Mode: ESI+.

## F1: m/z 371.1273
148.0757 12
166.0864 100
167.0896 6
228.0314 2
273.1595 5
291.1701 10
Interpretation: Mass differences fit SO3 to 291.1701. Candidate ion formulas, none certain: C16H23N2O6S+, score 0.29. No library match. RT = 183 s

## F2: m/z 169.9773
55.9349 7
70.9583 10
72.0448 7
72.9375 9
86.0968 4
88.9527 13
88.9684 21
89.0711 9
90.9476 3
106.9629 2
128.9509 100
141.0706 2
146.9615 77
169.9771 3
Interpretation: Reads as inorganic or metal-containing ion. RT = 175 s

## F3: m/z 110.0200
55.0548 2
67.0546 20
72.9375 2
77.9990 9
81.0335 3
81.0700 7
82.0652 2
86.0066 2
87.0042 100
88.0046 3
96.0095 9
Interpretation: Reads as magnesium adduct ion (MgC2H4N3O+). This scan alone may not settle the call. RT = 177 s

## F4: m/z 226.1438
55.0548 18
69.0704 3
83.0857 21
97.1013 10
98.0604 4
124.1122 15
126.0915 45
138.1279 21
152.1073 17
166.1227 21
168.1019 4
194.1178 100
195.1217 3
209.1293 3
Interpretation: Mass differences fit CH4O to 194.1178, C2H4O2 to 166.1227. Main product ions: 194.1178 C11H16NO2+, 126.0915 C7H12NO+. Likely formula C12H19NO3 ([M+H]+, ion C12H20NO3+). RT = 163 s

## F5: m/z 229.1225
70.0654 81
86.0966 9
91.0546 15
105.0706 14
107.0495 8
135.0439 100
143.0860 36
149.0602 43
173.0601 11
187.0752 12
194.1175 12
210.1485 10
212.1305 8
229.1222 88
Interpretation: Mass differences fit C3H6 to 187.0752, C4H8 to 173.0601. Small ions: 143.0860 C11H11+, 91.0546 C7H7+, 70.0654 C4H8N+. No confident formula. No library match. RT = 181 s

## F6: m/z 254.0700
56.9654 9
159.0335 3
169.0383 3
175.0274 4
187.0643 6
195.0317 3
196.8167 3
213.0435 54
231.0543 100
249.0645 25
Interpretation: Reads as metal adduct ion. RT = 163 s

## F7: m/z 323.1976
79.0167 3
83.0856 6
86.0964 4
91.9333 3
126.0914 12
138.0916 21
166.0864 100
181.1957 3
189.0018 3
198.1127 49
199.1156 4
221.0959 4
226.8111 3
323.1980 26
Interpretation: Small ions: 138.0916 C8H12NO+, 126.0914 C7H12NO+, 83.0856 C6H11+. Candidate ion formulas, none certain: C17H27N2O4+, score 0.18. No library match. RT = 163 s

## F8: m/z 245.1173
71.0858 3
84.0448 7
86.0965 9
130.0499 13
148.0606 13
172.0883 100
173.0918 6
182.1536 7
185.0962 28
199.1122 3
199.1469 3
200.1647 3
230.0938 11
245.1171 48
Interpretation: Mass differences fit C2H4O2 to 185.0962. Likely formula C15H16O3 ([M+H]+, ion C15H17O3+). This scan alone may not settle the call. RT = 170 s.
Candidates, with the chance of each: 1-(6,7-dimethoxy-8-methylnaphthalen-2-yl)ethanone, COc1cc2ccc(C(C)=O)cc2c(C)c1OC as [M+H]+, p=0.08; 4-(3,4-dimethoxyphenyl)-2,6-dimethylpyrylium, COc1ccc(-c2cc(C)[o+]c(C)c2)cc1OC as [M]+, p=0.05; 1-(5,8-dimethoxy-6-methylnaphthalen-2-yl)ethanone, COc1cc(C)c(OC)c2ccc(C(C)=O)cc12 as [M+H]+, p=0.03; not listed, p=0.84

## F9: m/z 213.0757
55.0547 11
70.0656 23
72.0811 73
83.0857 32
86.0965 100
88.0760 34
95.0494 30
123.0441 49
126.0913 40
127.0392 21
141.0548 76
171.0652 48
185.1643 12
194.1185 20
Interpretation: Mass differences fit C2H2O to 171.0652. Small ions: 141.0548 C7H9O3+, 123.0441 C7H7O2+, 83.0857 C6H11+. No confident formula. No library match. RT = 174 s

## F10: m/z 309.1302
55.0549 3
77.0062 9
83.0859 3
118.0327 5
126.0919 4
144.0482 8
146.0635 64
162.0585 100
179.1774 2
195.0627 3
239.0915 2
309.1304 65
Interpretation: Assigned ions: 162.0585 C6H12NO2S+, 146.0635 C6H12NOS+, 77.0062 C2H5OS+. Tentative composition C12H25N2O3S2+. RT = 175 s

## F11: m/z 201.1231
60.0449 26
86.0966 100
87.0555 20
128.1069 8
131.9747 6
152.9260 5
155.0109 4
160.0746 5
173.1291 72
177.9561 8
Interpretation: Mass differences fit CO to 173.1291. Peaks explained: 173.1291 C8H17N2O2+, 87.0555 C3H7N2O+, 86.0966 C5H12N+, 60.0449 C2H6NO+. Likely formula C9H16N2O3 ([M+H]+, ion C9H17N2O3+). RT = 165 s.
Candidates for C9H16N2O3 [M+H]+, with the chance of each: Cyclo-(Ile-Ser), CCC(C)C1NC(=O)C(CO)NC1=O, p=0.26; CC(C)CC1N=C(O)C(CO)N=C1O, p=0.19; not listed, p=0.55

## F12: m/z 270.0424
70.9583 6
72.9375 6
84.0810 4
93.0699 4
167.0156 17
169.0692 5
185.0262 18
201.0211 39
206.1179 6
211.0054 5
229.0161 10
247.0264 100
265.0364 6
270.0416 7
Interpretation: Reads as iron adduct ion (FeC10H16NO4+). RT = 163 s

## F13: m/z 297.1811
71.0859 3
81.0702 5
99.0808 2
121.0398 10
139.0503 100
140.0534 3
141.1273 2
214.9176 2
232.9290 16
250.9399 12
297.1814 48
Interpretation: Tentative composition C15H25N2O4+. This ion alone may not settle the call. RT = 165 s

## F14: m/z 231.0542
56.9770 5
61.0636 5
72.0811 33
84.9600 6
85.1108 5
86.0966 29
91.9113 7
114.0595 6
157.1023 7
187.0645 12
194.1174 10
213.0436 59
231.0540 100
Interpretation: Reads as metal adduct ion. This scan alone may not settle the call. RT = 164 s

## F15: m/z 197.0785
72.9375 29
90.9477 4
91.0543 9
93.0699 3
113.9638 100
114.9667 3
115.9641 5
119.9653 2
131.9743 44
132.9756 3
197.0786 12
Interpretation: Reads as inorganic or metal-containing ion. RT = 163 s

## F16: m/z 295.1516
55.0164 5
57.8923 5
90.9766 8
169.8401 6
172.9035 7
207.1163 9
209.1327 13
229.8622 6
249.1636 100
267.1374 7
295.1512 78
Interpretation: Tentative composition C14H24NaO5+. This scan alone may not settle the call. RT = 175 s

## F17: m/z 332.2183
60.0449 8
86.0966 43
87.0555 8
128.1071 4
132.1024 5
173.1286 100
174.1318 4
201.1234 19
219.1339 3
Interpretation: Fragments: 201.1234 C9H17N2O3+, 173.1286 C8H17N2O2+, 86.0966 C5H12N+, 60.0449 C2H6NO+. Tentatively Ser-Ile-Leu, CCC(C)C(NC(=O)C(N)CO)C(=O)NC(CC(C)C)C(=O)O or a related isomer (C15H29N3O5, [M+H]+). Class: Carboxylic acids and derivatives. RT = 164 s.
Candidates for C15H29N3O5 [M+H]+, with the chance of each: Ser-Ile-Ile, CCC(C)C(NC(=O)C(NC(=O)C(N)CO)C(C)CC)C(=O)O, p=0.16; Ser-Ile-Leu, CCC(C)C(NC(=O)C(N)CO)C(=O)NC(CC(C)C)C(=O)O, p=0.10; Ser-Leu-Leu, CC(C)CC(NC(=O)C(CC(C)C)NC(=O)C(N)CO)C(=O)O, p=0.04; Ser-Leu-Ile, CCC(C)C(NC(=O)C(CC(C)C)NC(=O)C(N)CO)C(=O)O, p=0.04; not listed, p=0.66

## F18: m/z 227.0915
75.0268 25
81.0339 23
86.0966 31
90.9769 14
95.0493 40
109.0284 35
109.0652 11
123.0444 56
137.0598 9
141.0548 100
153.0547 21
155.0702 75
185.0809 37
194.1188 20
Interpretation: Mass differences fit C2H2O to 185.0809, C5H8O4 to 95.0493, C6H10O4 to 81.0339. Small ions: 155.0702 C8H11O3+, 141.0548 C7H9O3+, 123.0444 C7H7O2+. No confident formula. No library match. RT = 173 s

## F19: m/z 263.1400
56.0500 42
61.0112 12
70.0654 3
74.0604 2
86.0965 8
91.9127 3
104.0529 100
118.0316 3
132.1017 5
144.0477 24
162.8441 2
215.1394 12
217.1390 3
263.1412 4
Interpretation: Small ions: 86.0965 C5H12N+, 56.0500 C3H6N+. No confident formula. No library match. RT = 168 s

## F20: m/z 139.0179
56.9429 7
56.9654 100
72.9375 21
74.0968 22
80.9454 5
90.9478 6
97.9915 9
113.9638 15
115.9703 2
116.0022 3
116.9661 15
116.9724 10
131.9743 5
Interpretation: Reads as inorganic or metal-containing ion. RT = 168 s

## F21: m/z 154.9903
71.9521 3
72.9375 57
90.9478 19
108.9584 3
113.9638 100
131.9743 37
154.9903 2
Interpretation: Reads as inorganic or metal-containing ion. RT = 170 s

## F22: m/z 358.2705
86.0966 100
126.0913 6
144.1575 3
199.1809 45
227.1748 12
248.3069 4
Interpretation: Fragments: 199.1809 C11H23N2O+, 86.0966 C5H12N+. Likely formula C18H35N3O4 ([M+H]+, ion C18H36N3O4+). RT = 184 s.
Candidates for C18H35N3O4 [M+H]+, with the chance of each: Leu-leu-leu, CC(C)CC(N)C(=O)NC(CC(C)C)C(=O)NC(CC(C)C)C(=O)O, p=0.15; Ile-Ile-Ile, CCC(C)C(N)C(=O)NC(C(=O)NC(C(=O)O)C(C)CC)C(C)CC, p=0.04; not listed, p=0.81

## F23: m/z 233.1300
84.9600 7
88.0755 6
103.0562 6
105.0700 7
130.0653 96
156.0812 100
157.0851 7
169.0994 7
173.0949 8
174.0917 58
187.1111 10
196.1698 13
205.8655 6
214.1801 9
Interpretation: Small ions: 156.0812 C11H10N+, 130.0653 C9H8N+, 105.0700 C8H9+. No confident formula. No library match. RT = 168 s

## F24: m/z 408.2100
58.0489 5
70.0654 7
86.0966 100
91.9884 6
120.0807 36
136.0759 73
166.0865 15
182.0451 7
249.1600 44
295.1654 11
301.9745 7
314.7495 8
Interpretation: Small ions: 136.0759 C8H10NO+, 120.0807 C8H10N+, 86.0966 C5H12N+. Candidate ion formulas, none certain: C18H31N3NaO6+, score 0.22. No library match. RT = 180 s

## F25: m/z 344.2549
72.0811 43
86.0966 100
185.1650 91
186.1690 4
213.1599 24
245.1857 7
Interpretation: Fragment formulas: 185.1650 C10H21N2O+, 86.0966 C5H12N+, 72.0811 C4H10N+. Tentatively Val-Leu-Ile, CCC(C)C(NC(=O)C(CC(C)C)NC(=O)C(N)C(C)C)C(=O)O or a related isomer (C17H33N3O4, [M+H]+). Class: Polypeptides. RT = 167 s.
Candidates for C17H33N3O4 [M+H]+, with the chance of each: Val-Ile-Ile, CCC(C)C(NC(=O)C(NC(=O)C(N)C(C)C)C(C)CC)C(=O)O, p=0.06; Val-Ile-Leu, CCC(C)C(NC(=O)C(N)C(C)C)C(=O)NC(CC(C)C)C(=O)O, p=0.04; Val-Leu-Ile, CCC(C)C(NC(=O)C(CC(C)C)NC(=O)C(N)C(C)C)C(=O)O, p=0.03; not listed, p=0.87

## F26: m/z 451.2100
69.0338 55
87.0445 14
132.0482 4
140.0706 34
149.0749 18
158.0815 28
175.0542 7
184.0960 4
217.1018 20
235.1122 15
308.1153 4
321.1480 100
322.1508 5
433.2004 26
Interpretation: Mass differences fit H2O to 433.2004. Small ions: 158.0815 C7H12NO3+, 140.0706 C7H10NO2+, 69.0338 C4H5O+. Candidate ion formulas, none certain: C19H35N2O8S+, score 0.49. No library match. RT = 187 s

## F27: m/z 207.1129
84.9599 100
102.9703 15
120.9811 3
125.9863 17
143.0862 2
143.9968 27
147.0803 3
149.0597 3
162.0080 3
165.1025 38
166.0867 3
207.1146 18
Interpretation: Reads as calcium adduct ion (CaC5H19N4O2+). RT = 172 s

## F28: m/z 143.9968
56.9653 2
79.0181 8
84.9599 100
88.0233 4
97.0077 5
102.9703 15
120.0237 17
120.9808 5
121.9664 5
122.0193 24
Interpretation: Reads as inorganic or metal-containing ion. This scan alone may not settle the call. RT = 173 s

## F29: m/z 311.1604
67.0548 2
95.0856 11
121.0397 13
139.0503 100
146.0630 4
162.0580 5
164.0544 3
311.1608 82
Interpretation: Tentative composition C18H24NaO3+. This ion alone may not settle the call. Some main peaks are unassigned, so the spectrum may be mixed. RT = 175 s

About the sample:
Organism: Rattus norvegicus
Acquired on: Q Exactive
Preparation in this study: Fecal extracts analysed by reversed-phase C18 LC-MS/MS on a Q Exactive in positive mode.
Setting: chronic disruption of rhythms
Treatment: prebiotic diet
Material: feces
Dataset: ONR Primary - Rat - fecal
